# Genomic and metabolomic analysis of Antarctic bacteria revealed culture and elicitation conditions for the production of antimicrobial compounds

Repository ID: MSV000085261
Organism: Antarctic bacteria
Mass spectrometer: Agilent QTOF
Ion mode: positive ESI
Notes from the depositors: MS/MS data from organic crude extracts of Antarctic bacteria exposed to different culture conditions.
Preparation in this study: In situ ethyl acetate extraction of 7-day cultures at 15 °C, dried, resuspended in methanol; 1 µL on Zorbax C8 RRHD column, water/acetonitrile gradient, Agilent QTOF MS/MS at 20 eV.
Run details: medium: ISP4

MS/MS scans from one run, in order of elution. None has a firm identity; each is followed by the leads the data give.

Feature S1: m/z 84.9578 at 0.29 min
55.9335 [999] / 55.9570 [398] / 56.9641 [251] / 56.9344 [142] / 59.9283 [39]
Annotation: Reads as inorganic or metal-containing ion. (p = 0.80)

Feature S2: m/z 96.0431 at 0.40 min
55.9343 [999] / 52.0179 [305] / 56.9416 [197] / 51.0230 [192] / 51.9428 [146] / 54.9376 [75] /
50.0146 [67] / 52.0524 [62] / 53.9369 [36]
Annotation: Best ion formula, uncertain: C5H6NO+. Much of the strong signal is not assigned to this ion.

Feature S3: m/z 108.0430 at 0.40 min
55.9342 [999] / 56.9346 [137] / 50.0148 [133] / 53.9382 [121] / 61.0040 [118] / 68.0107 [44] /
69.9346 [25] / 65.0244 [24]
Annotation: Composition C6H6NO+; not identified further. This scan alone may not settle the call. Much of the strong signal is not assigned to this ion.

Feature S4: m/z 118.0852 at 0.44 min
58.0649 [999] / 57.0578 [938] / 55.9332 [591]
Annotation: Precursor loses C2H4O2 to 58.0649. Composition C5H12NO2+; not identified further. (p = 1.00)

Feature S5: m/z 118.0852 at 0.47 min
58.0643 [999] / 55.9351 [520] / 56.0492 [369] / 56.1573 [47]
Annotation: Precursor loses C2H4O2 to 58.0643. Composition C5H12NO2+; not identified further. (p = 0.92)

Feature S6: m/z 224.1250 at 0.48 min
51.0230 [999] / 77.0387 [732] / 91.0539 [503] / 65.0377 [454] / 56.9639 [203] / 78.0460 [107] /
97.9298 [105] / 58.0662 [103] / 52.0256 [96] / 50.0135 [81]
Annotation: Best ion formula, uncertain: C12H18NO3+. This scan alone may not settle the call. (p = 0.69)

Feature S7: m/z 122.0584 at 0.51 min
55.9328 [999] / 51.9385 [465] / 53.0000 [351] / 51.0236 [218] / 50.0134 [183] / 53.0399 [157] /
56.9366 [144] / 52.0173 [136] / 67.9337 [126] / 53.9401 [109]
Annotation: Best ion formula, uncertain: C7H8NO+. This scan alone may not settle the call. Much of the strong signal is not assigned to this ion.

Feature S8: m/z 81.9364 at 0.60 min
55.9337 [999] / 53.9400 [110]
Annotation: Reads as inorganic or metal-containing ion. (p = 0.80)
